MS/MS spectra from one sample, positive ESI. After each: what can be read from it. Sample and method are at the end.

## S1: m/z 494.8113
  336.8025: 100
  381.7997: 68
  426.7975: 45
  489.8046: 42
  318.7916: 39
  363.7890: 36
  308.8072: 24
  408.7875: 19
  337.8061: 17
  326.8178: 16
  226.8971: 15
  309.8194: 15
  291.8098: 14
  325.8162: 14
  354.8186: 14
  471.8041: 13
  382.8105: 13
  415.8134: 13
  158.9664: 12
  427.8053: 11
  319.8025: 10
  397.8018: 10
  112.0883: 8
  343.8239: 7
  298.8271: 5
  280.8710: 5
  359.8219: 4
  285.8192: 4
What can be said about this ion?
Reads as inorganic or metal-containing ion. It comes off at 10.0 min.

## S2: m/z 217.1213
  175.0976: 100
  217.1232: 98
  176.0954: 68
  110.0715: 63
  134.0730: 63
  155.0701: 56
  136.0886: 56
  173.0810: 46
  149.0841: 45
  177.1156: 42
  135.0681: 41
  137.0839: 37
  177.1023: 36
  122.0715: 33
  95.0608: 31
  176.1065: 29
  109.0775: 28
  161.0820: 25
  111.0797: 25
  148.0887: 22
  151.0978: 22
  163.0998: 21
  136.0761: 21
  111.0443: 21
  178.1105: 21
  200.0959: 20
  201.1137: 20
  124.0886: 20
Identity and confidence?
Neutral losses: NH3 to 200.0959. Small ions: 122.0715 C6H8N3+, 110.0715 C5H8N3+, 95.0608 C5H7N2+. It comes off at 10.1 min.

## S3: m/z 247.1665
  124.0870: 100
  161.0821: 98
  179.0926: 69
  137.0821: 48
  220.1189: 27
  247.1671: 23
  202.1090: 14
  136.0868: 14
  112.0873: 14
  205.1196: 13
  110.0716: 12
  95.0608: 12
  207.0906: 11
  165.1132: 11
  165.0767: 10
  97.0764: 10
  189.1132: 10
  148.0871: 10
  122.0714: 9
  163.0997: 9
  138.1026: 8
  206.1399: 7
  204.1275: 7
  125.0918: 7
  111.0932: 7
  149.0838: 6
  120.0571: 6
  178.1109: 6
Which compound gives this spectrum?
Ion formula probably C12H19N6+. The call may need more than this one scan. It comes off at 10.0 min.
Assigned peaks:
- 247.1671 precursor
- 206.1399 C10H16N5+
- 205.1196 C9H13N6+
- 202.1090 C10H12N5+
- 189.1132 C10H13N4+
- 165.1132 C8H13N4+
- 161.0821 C8H9N4+
- 148.0871 C8H10N3+
- 138.1026 C7H12N3+
- 137.0821 C6H9N4+
- 136.0868 C7H10N3+
- 124.0870 C6H10N3+
- 122.0714 C6H8N3+
- 112.0873 C5H10N3+
- 110.0716 C5H8N3+
- 97.0764 C5H9N2+
- 95.0608 C5H7N2+

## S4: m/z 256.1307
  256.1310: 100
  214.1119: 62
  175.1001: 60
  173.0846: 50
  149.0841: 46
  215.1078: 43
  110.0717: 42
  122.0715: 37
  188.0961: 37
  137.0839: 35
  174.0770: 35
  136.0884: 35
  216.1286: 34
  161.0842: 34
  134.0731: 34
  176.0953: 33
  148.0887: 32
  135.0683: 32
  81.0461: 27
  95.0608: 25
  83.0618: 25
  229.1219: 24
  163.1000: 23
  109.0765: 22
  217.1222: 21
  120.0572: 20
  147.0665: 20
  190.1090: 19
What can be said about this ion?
Neutral losses: HCN to 229.1219. Small ions: 122.0715 C6H8N3+, 110.0717 C5H8N3+, 109.0765 C6H9N2+, 95.0608 C5H7N2+. It comes off at 10.1 min.

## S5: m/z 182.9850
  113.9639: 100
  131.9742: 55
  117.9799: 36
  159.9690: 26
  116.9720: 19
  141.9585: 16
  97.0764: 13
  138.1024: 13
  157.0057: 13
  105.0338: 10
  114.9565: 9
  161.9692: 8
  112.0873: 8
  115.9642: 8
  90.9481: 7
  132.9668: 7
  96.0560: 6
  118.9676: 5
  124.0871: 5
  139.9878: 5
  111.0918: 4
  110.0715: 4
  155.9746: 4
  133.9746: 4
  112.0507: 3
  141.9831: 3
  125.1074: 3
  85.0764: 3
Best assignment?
Reads as inorganic or metal-containing ion. It comes off at 10.0 min.

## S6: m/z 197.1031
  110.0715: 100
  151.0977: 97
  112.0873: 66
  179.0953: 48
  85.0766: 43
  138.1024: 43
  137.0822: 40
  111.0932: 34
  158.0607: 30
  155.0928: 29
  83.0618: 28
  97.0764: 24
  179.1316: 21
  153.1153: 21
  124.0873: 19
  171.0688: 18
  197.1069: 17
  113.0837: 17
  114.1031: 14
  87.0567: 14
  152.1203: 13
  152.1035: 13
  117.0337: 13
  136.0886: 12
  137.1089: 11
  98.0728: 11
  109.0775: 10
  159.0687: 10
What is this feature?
Likely formula C8H12N4O2 ([M+H]+, ion C8H13N4O2+). It comes off at 10.2 min.
Assigned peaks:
- 155.0928 C6H11N4O+
- 151.0977 C7H11N4+
- 138.1024 C7H12N3+
- 137.0822 C6H9N4+
- 124.0873 C6H10N3+
- 114.1031 C5H12N3+
- 112.0873 C5H10N3+
- 110.0715 C5H8N3+
- 97.0764 C5H9N2+
- 85.0766 C4H9N2+
Structure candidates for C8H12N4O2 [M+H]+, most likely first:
- 2-acetamido-3-(1H-imidazol-5-yl)propanamide, CC(=O)NC(Cc1cnc[nH]1)C(N)=O (9%)
- N-acetyl-2-amino-3-(1H-imidazol-5-yl)propanamide, CC(=O)NC(=O)C(N)Cc1cnc[nH]1 (6%)
- CC(=N)NC(Cc1cnc[nH]1)C(=O)O (in silico) (3%)
- none of these (82%)

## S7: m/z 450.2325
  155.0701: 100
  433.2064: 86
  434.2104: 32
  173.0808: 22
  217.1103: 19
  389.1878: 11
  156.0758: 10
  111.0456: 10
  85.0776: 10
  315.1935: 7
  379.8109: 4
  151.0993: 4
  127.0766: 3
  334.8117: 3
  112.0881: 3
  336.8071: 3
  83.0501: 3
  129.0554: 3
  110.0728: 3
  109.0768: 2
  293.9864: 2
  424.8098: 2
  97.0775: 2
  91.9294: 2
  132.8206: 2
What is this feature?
Likely 1,4,7,14,17,20-hexaoxacyclohexacosane-8,13,21,26-tetrone, O=C1CCCCC(=O)OCCOCCOC(=O)CCCCC(=O)OCCOCCO1 (C20H32O10, [M+NH4]+). Class: Carboxylic acids and derivatives. It comes off at 10.3 min.
Assigned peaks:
- 433.2064 C20H33O10+
- 217.1103 C13H15NO2+•
- 173.0808 C8H13O4+
- 155.0701 C8H11O3+
Structure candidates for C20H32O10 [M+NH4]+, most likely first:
- 1,4,7,14,17,20-hexaoxacyclohexacosane-8,13,21,26-tetrone, O=C1CCCCC(=O)OCCOCCOC(=O)CCCCC(=O)OCCOCCO1 (72%)
- none of these (28%)

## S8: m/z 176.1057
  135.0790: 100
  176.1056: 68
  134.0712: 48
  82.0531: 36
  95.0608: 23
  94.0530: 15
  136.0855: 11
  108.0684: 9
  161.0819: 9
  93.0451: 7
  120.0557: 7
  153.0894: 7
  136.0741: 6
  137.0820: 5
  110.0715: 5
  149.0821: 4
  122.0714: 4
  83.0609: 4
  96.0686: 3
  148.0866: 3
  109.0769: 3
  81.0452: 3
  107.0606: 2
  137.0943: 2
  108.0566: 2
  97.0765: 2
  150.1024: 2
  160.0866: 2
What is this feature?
Small ions: 134.0712 C7H8N3+, 120.0557 C6H6N3+, 110.0715 C5H8N3+. It comes off at 9.9 min.

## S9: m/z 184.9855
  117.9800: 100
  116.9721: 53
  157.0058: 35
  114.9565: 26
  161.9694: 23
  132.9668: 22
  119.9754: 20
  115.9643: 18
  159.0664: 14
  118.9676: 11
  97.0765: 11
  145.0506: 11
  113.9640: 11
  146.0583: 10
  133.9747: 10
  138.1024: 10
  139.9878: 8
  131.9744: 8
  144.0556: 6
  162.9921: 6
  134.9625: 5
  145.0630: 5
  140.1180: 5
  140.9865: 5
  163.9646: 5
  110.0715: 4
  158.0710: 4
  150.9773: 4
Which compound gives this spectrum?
Reads as inorganic or metal-containing ion. It comes off at 10.0 min.

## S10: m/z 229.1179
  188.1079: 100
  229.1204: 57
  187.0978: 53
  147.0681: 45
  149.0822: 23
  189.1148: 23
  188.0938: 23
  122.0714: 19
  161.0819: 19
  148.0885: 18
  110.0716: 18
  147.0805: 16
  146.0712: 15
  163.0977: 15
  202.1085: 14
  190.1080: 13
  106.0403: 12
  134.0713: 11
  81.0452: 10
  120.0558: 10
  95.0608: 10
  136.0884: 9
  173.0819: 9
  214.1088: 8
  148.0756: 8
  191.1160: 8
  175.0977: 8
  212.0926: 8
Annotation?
Neutral losses: HCN to 202.1085. Small ions: 146.0712 C8H8N3+, 134.0713 C7H8N3+, 122.0714 C6H8N3+, 120.0558 C6H6N3+, 110.0716 C5H8N3+, 106.0403 C5H4N3+, 95.0608 C5H7N2+, 81.0452 C4H5N2+. It comes off at 10.0 min.

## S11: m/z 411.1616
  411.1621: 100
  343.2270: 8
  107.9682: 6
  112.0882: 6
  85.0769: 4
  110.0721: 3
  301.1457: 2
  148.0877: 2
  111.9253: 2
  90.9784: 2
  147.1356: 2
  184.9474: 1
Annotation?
Ion formula probably C18H28NaO9+. Another ion of the same compound would help confirm this. It comes off at 10.1 min.

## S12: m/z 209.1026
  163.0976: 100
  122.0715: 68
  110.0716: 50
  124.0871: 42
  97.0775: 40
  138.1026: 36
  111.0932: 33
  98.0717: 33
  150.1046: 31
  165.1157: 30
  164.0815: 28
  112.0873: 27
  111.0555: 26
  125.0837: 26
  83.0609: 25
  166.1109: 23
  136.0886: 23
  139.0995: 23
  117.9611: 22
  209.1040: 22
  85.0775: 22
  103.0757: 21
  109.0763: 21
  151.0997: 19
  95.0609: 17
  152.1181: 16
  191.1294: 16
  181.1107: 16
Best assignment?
Ion formula probably C9H13N4O2+. It comes off at 10.2 min.
Assigned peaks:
- 209.1040 precursor
- 164.0815 C8H10N3O+
- 163.0976 C8H11N4+
- 138.1026 C7H12N3+
- 124.0871 C6H10N3+
- 122.0715 C6H8N3+
- 112.0873 C5H10N3+
- 111.0555 C5H7N2O+
- 110.0716 C5H8N3+
- 109.0763 C6H9N2+
- 103.0757 C5H11O2+
- 98.0717 C4H8N3+
- 95.0609 C5H7N2+
- 83.0609 C4H7N2+

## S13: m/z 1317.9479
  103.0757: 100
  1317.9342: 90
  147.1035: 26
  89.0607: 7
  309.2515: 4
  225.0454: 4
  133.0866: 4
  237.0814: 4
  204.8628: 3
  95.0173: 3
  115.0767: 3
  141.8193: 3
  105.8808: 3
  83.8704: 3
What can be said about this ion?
Small ions: 103.0757 C5H11O2+, 89.0607 C4H9O2+. It comes off at 10.0 min.

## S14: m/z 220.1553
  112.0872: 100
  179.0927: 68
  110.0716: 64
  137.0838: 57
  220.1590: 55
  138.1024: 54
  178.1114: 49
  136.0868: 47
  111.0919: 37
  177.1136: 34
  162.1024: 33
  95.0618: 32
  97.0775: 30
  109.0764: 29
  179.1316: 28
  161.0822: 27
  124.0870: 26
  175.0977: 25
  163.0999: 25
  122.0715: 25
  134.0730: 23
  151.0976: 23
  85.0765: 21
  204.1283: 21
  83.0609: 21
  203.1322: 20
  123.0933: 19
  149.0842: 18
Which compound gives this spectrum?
Neutral losses: C2H7N to 175.0977, C3H9N to 161.0822. Small ions: 162.1024 C9H12N3+, 138.1024 C7H12N3+, 136.0868 C7H10N3+, 124.0870 C6H10N3+, 122.0715 C6H8N3+, 112.0872 C5H10N3+, 111.0919 C6H11N2+, 110.0716 C5H8N3+, 109.0764 C6H9N2+, 85.0765 C4H9N2+, 83.0609 C4H7N2+. It comes off at 10.1 min.

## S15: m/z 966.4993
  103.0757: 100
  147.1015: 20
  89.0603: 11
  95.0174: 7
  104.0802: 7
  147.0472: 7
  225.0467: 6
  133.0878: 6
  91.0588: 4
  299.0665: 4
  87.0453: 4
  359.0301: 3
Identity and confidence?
Small ions: 103.0757 C5H11O2+, 89.0603 C4H9O2+. It comes off at 10.2 min.

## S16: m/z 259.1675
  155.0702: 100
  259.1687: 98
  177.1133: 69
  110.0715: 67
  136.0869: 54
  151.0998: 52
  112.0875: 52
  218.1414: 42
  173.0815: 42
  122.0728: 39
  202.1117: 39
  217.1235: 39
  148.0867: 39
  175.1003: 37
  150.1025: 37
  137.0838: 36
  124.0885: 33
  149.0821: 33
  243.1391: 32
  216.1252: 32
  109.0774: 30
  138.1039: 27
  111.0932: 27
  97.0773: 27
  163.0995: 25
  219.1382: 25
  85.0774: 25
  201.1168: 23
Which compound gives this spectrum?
Small ions: 150.1025 C8H12N3+, 148.0867 C8H10N3+, 136.0869 C7H10N3+, 110.0715 C5H8N3+. It comes off at 10.2 min.

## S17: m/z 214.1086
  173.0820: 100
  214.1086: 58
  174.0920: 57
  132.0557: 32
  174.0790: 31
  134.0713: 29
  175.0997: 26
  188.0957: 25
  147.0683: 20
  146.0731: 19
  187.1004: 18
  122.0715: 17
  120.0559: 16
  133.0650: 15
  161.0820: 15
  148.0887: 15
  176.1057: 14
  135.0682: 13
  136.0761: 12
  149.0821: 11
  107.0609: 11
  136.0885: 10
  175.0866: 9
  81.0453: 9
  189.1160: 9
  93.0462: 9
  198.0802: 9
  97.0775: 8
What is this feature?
The ion is C11H12N5+. A better scan would help confirm this. It comes off at 10.3 min.
Assigned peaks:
- 214.1086 precursor
- 174.0790 C8H8N5+
- 173.0820 C9H9N4+
- 161.0820 C8H9N4+
- 149.0821 C7H9N4+
- 134.0713 C7H8N3+
- 132.0557 C7H6N3+
- 122.0715 C6H8N3+
- 120.0559 C6H6N3+
- 107.0609 C6H7N2+
- 81.0453 C4H5N2+

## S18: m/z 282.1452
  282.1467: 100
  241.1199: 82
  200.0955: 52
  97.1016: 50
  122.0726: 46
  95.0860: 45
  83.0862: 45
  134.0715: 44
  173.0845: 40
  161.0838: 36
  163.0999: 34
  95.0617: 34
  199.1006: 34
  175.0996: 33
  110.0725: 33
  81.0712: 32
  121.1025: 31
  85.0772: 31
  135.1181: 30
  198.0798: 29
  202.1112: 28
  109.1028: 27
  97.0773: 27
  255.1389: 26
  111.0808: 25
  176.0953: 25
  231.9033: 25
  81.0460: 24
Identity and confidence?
Small ions: 134.0715 C7H8N3+, 97.1016 C7H13+, 95.0860 C7H11+, 85.0772 C4H9N2+, 83.0862 C6H11+. Formula candidates: C13H20N3O4+, score 0.18. It comes off at 9.9 min.

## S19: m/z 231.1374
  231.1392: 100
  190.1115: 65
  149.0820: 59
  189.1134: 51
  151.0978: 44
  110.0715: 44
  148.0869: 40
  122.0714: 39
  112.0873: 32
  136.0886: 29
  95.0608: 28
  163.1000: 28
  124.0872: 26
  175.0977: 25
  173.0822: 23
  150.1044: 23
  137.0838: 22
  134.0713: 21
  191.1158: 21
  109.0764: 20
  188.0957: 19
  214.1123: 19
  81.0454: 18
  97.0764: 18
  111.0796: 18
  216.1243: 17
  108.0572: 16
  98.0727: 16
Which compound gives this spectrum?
Neutral losses: NH3 to 214.1123. Small ions: 124.0872 C6H10N3+, 112.0873 C5H10N3+, 110.0715 C5H8N3+, 109.0764 C6H9N2+, 97.0764 C5H9N2+, 95.0608 C5H7N2+, 81.0454 C4H5N2+. It comes off at 10.3 min.

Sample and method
Mass spectrometer: Q Exactive
Study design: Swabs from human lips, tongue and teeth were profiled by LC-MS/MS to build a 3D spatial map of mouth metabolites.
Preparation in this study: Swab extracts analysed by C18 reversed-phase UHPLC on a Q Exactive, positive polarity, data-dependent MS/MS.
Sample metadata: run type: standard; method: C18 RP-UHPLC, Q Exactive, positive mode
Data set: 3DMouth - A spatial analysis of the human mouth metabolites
